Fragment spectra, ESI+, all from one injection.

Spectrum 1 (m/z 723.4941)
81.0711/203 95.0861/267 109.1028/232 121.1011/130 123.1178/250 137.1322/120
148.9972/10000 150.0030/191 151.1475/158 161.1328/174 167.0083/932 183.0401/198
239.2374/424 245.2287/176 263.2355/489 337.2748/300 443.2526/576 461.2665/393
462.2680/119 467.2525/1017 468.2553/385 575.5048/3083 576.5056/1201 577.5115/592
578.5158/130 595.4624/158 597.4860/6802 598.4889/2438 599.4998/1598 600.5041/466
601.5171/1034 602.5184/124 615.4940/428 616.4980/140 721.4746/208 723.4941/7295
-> [M+Na]+ of C39H73O8P; a weak lead is CCCCCC=CCC=CCCCCCCCC(=O)OCC(COP(=O)(O)OCC)OC(=O)CCCCCCCCCCCCCCC or something close to it. Class: Glycerophospholipids. Confidence 0.53. Retention time: 11.0 min.
Chance of each structure for C39H73O8P [M+Na]+: 1-palmitoyl-2-linoleoyl-glycero-3-phosphoethanol, CCCCCC=CCC=CCCCCCCCC(=O)OC(COC(=O)CCCCCCCCCCCCCCC)COP(=O)(O)OCC 30%; CCCCCC=CCC=CCCCCCCCC(=O)OCC(COP(=O)(O)OCC)OC(=O)CCCCCCCCCCCCCCC 20%; CCCCCC=CCC=CCCCCCCCC(=O)OC(COC(=O)C(C)CCCCCCCCCCCCC)COP(=O)(O)OCC 4%; not listed 46%
Peak formulas, by exact mass: 148.9972 C2H7NaO4P+; 167.0083 C2H9NaO5P+; 239.2374 C16H31O+; 443.2526 C21H41NaO6P+; 467.2525 C23H41NaO6P+; 599.4998 C37H68NaO4+; 601.5171 C37H70NaO4+; 615.4940 C37H68NaO5+; 723.4941 precursor

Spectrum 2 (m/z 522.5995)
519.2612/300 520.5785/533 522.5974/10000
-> Ion formula probably C36H76N+. Retention time: 12.3 min.

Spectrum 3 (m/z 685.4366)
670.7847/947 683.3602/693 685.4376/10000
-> Ion formula C42H63NaO4P+; adduct and structure open. This ion alone may not settle the call. Retention time: 11.9 min.

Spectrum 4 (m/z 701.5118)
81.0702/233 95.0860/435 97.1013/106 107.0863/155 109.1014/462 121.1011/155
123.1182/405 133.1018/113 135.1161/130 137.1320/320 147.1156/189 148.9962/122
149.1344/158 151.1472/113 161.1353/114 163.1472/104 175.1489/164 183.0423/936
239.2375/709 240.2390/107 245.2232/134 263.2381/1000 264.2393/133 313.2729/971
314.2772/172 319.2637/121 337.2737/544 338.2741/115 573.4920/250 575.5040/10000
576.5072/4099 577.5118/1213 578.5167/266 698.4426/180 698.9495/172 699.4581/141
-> [M+H]+ of C39H73O8P; a weak lead is 1-palmitoyl-2-linoleoyl-glycero-3-phosphoethanol, CCCCCC=CCC=CCCCCCCCC(=O)OC(COC(=O)CCCCCCCCCCCCCCC)COP(=O)(O)OCC or something close to it. Class: Glycerophospholipids. Confidence 0.56. Retention time: 11.5 min.
Chance of each structure for C39H73O8P [M+H]+: 1-palmitoyl-2-linoleoyl-glycero-3-phosphoethanol, CCCCCC=CCC=CCCCCCCCC(=O)OC(COC(=O)CCCCCCCCCCCCCCC)COP(=O)(O)OCC 56%; CCCCCC=CCC=CCCCCCCCC(=O)OCC(COP(=O)(O)OCC)OC(=O)CCCCCCCCCCCCCCC 13%; CCCCCC=CCC=CCCCCCCCC(=O)OC(COC(=O)C(C)CCCCCCCCCCCCC)COP(=O)(O)OCC 3%; not listed 28%
Peak formulas, by exact mass: 95.0860 C7H11+; 109.1014 C8H13+; 183.0423 C5H12O5P+; 239.2375 C16H31O+; 263.2381 C18H31O+; 313.2729 C19H37O3+; 337.2737 C21H37O3+; 575.5040 C37H67O4+

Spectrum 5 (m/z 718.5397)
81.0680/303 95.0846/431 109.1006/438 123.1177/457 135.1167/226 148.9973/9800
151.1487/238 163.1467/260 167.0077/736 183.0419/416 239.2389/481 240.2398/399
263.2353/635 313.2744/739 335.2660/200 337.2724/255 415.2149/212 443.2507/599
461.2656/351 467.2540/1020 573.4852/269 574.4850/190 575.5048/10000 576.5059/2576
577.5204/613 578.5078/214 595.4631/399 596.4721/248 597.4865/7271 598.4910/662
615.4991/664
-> [M+NH4]+ of C39H73O8P; a weak lead is 1-palmitoyl-2-linoleoyl-glycero-3-phosphoethanol, CCCCCC=CCC=CCCCCCCCC(=O)OC(COC(=O)CCCCCCCCCCCCCCC)COP(=O)(O)OCC or something close to it. Class: Glycerophospholipids. Confidence 0.61. Retention time: 11.2 min.
Chance of each structure for C39H73O8P [M+NH4]+: 1-palmitoyl-2-linoleoyl-glycero-3-phosphoethanol, CCCCCC=CCC=CCCCCCCCC(=O)OC(COC(=O)CCCCCCCCCCCCCCC)COP(=O)(O)OCC 61%; CCCCCC=CCC=CCCCCCCCC(=O)OCC(COP(=O)(O)OCC)OC(=O)CCCCCCCCCCCCCCC 8%; not listed 31%
Peak formulas, by exact mass: 95.0846 C7H11+; 109.1006 C8H13+; 123.1177 C9H15+; 183.0419 C5H12O5P+; 263.2353 C18H31O+; 313.2744 C19H37O3+; 575.5048 C37H67O4+; 577.5204 C37H69O4+; 597.4865 C32H70O7P+; 615.4991 C39H67O5+

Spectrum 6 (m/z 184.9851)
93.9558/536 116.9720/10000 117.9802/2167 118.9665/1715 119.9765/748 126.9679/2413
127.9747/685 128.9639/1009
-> Likely inorganic or metal-containing ion. Confidence 0.80. Retention time: 12.3 min.

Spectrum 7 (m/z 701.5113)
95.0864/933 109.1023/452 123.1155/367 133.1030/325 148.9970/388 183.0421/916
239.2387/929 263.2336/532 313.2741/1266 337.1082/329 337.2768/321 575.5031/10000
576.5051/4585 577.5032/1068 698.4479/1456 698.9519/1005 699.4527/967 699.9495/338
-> C39H74O8P+; most likely C39H73O8P as [M+H]+. No structure assigned. Class: Glycerophospholipids. Confidence 0.89. Retention time: 13.1 min.
Chance of each structure for C39H73O8P [M+H]+: 1-palmitoyl-2-linoleoyl-glycero-3-phosphoethanol, CCCCCC=CCC=CCCCCCCCC(=O)OC(COC(=O)CCCCCCCCCCCCCCC)COP(=O)(O)OCC 30%; CCCCCC=CCC=CCCCCCCCC(=O)OCC(COP(=O)(O)OCC)OC(=O)CCCCCCCCCCCCCCC 11%; CCCCCC=CCC=CCCCCCCCC(=O)OC(COC(=O)C(C)CCCCCCCCCCCCC)COP(=O)(O)OCC 4%; not listed 55%
Peak formulas, by exact mass: 95.0864 C7H11+; 183.0421 C5H12O5P+; 313.2741 C19H37O3+; 575.5031 C37H67O4+

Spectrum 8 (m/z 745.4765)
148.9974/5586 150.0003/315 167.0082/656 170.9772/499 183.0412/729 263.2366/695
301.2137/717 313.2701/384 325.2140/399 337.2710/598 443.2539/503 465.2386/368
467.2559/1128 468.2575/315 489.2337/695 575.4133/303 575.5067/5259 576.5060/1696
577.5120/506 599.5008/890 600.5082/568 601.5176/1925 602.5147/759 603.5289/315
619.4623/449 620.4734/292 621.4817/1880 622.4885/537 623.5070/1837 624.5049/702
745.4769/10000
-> C41H71NaO8P+; most likely C41H71O8P as [M+Na]+. No structure assigned. This ion alone may not settle the call. Confidence 0.83. Retention time: 11.4 min.
Peak formulas, by exact mass: 148.9974 C2H7NaO4P+; 167.0082 C2H9NaO5P+; 263.2366 C18H31O+; 301.2137 C18H30NaO2+; 337.2710 C19H38NaO3+; 575.4133 C38H55O4+; 575.5067 C37H67O4+; 621.4817 C39H66NaO4+; 624.5049 C39H69NaO4+•; 745.4769 precursor

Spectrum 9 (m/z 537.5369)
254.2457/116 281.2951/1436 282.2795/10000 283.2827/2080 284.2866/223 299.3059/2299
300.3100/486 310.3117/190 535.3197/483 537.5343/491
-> [M+H]+ of C34H68N2O2; a weak lead is N-[2-(hexadecanoylamino)ethyl]hexadecanamide, CCCCCCCCCCCCCCCC(=O)NCCNC(=O)CCCCCCCCCCCCCCC or something close to it. Confidence 0.68. Retention time: 12.0 min.
Chance of each structure for C34H68N2O2 [M+H]+: N-[2-(hexadecanoylamino)ethyl]hexadecanamide, CCCCCCCCCCCCCCCC(=O)NCCNC(=O)CCCCCCCCCCCCCCC 68%; not listed 32%
Peak formulas, by exact mass: 281.2951 C18H37N2+; 282.2795 C18H36NO+; 299.3059 C18H39N2O+; 537.5343 precursor

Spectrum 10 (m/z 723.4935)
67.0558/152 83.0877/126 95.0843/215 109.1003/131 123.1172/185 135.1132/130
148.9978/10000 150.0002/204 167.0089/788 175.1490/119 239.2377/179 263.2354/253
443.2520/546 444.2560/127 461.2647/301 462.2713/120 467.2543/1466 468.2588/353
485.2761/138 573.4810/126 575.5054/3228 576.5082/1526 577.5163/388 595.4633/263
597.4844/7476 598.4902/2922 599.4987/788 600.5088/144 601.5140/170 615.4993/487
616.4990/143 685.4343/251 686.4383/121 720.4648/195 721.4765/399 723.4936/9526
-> [M+Na]+ of C39H73O8P; a weak lead is CCCCCC=CCC=CCCCCCCCC(=O)OCC(COP(=O)(O)OCC)OC(=O)CCCCCCCCCCCCCCC or something close to it. Class: Glycerophospholipids. Confidence 0.53. Retention time: 12.6 min.
Chance of each structure for C39H73O8P [M+Na]+: 1-palmitoyl-2-linoleoyl-glycero-3-phosphoethanol, CCCCCC=CCC=CCCCCCCCC(=O)OC(COC(=O)CCCCCCCCCCCCCCC)COP(=O)(O)OCC 30%; CCCCCC=CCC=CCCCCCCCC(=O)OCC(COP(=O)(O)OCC)OC(=O)CCCCCCCCCCCCCCC 20%; CCCCCC=CCC=CCCCCCCCC(=O)OC(COC(=O)C(C)CCCCCCCCCCCCC)COP(=O)(O)OCC 4%; not listed 46%
Peak formulas, by exact mass: 148.9978 C2H7NaO4P+; 167.0089 C2H9NaO5P+; 443.2520 C21H41NaO6P+; 467.2543 C23H41NaO6P+; 575.5054 C37H67O4+; 599.4987 C37H68NaO4+; 723.4936 precursor

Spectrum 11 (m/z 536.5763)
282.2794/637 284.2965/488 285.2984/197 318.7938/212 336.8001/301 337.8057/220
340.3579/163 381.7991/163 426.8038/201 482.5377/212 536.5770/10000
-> Ion formula C36H74NO+; adduct and structure open. This scan alone may not settle the call. Retention time: 11.6 min.

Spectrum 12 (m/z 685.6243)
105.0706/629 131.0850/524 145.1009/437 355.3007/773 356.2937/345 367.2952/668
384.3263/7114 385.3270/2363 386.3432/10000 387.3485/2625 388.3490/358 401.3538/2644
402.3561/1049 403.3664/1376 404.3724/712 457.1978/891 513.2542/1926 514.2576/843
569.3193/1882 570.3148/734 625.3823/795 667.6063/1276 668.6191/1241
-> Ion formula probably C44H81N2O3+. Confidence 0.59. Retention time: 11.1 min.
Chance of each structure for C44H80N2O3 [M+H]+: CCCCCCCCCCCCCCCCCC(=O)NCc1cccc(CNC(=O)CCCCCCCCCCC(O)CCCCCC)c1 26%; not listed 74%
Peak formulas, by exact mass: 105.0706 C8H9+; 131.0850 C10H11+; 145.1009 C11H13+; 355.3007 C25H39O+; 367.2952 C21H39N2O3+; 384.3263 C26H42NO+; 386.3432 C26H44NO+; 401.3538 C26H45N2O+; 403.3664 C26H47N2O+; 668.6191 C44H80N2O2+•

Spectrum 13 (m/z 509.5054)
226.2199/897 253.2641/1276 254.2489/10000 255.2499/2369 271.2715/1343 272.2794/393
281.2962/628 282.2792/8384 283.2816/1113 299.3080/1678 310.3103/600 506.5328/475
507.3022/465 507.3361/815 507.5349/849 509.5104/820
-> [M+H]+ of C32H64N2O2; probably N-[2-(tetradecanoylamino)ethyl]hexadecanamide, CCCCCCCCCCCCCCCC(=O)NCCNC(=O)CCCCCCCCCCCCC or a near isomer. This scan alone may not settle the call. Confidence 0.71. Retention time: 11.2 min.
Chance of each structure for C32H64N2O2 [M+H]+: N-[2-(tetradecanoylamino)ethyl]hexadecanamide, CCCCCCCCCCCCCCCC(=O)NCCNC(=O)CCCCCCCCCCCCC 71%; not listed 29%
Peak formulas, by exact mass: 253.2641 C16H33N2+; 254.2489 C16H32NO+; 281.2962 C18H37N2+; 282.2792 C18H36NO+; 310.3103 C20H40NO+

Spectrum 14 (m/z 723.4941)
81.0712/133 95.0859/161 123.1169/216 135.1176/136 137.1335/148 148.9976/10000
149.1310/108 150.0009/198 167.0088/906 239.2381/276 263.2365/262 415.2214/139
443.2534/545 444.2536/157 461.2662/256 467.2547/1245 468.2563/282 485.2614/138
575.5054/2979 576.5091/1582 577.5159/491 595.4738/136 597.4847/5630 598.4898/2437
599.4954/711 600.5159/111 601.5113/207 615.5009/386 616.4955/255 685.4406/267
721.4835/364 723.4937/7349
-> [M+Na]+ of C39H73O8P; a weak lead is CCCCCC=CCC=CCCCCCCCC(=O)OCC(COP(=O)(O)OCC)OC(=O)CCCCCCCCCCCCCCC or something close to it. Class: Glycerophospholipids. Confidence 0.53. Retention time: 12.1 min.
Chance of each structure for C39H73O8P [M+Na]+: 1-palmitoyl-2-linoleoyl-glycero-3-phosphoethanol, CCCCCC=CCC=CCCCCCCCC(=O)OC(COC(=O)CCCCCCCCCCCCCCC)COP(=O)(O)OCC 30%; CCCCCC=CCC=CCCCCCCCC(=O)OCC(COP(=O)(O)OCC)OC(=O)CCCCCCCCCCCCCCC 20%; CCCCCC=CCC=CCCCCCCCC(=O)OC(COC(=O)C(C)CCCCCCCCCCCCC)COP(=O)(O)OCC 4%; not listed 46%
Peak formulas, by exact mass: 148.9976 C2H7NaO4P+; 167.0088 C2H9NaO5P+; 467.2547 C23H41NaO6P+; 575.5054 C37H67O4+; 723.4937 precursor

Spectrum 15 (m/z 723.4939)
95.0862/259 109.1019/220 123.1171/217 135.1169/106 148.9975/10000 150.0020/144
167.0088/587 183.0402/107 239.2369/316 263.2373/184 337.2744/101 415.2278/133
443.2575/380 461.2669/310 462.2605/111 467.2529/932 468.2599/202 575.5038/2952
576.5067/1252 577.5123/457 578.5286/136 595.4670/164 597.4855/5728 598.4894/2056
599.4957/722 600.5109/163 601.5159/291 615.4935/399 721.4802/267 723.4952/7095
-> [M+Na]+ of C39H73O8P; a weak lead is CCCCCC=CCC=CCCCCCCCC(=O)OCC(COP(=O)(O)OCC)OC(=O)CCCCCCCCCCCCCCC or something close to it. Class: Glycerophospholipids. Confidence 0.53. Retention time: 11.6 min.
Chance of each structure for C39H73O8P [M+Na]+: 1-palmitoyl-2-linoleoyl-glycero-3-phosphoethanol, CCCCCC=CCC=CCCCCCCCC(=O)OC(COC(=O)CCCCCCCCCCCCCCC)COP(=O)(O)OCC 30%; CCCCCC=CCC=CCCCCCCCC(=O)OCC(COP(=O)(O)OCC)OC(=O)CCCCCCCCCCCCCCC 20%; CCCCCC=CCC=CCCCCCCCC(=O)OC(COC(=O)C(C)CCCCCCCCCCCCC)COP(=O)(O)OCC 4%; not listed 46%
Peak formulas, by exact mass: 148.9975 C2H7NaO4P+; 167.0088 C2H9NaO5P+; 467.2529 C23H41NaO6P+; 723.4952 precursor

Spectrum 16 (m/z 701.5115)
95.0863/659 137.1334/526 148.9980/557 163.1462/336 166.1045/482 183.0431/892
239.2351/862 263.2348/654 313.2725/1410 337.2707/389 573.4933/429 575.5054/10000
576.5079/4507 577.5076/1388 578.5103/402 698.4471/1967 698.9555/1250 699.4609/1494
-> C39H74O8P+; most likely C39H73O8P as [M+H]+. No structure assigned. Class: Glycerophospholipids. Confidence 0.90. Retention time: 12.0 min.
Chance of each structure for C39H73O8P [M+H]+: 1-palmitoyl-2-linoleoyl-glycero-3-phosphoethanol, CCCCCC=CCC=CCCCCCCCC(=O)OC(COC(=O)CCCCCCCCCCCCCCC)COP(=O)(O)OCC 30%; CCCCCC=CCC=CCCCCCCCC(=O)OCC(COP(=O)(O)OCC)OC(=O)CCCCCCCCCCCCCCC 11%; CCCCCC=CCC=CCCCCCCCC(=O)OC(COC(=O)C(C)CCCCCCCCCCCCC)COP(=O)(O)OCC 4%; not listed 55%
Peak formulas, by exact mass: 95.0863 C7H11+; 137.1334 C10H17+; 183.0431 C12H7O2+; 313.2725 C19H37O3+; 575.5054 C37H67O4+

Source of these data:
Mass spectrometer: maXis
Method: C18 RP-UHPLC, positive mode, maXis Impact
Run type: blank
Data set: GFOP - Food - Plate12 fruit vegetable
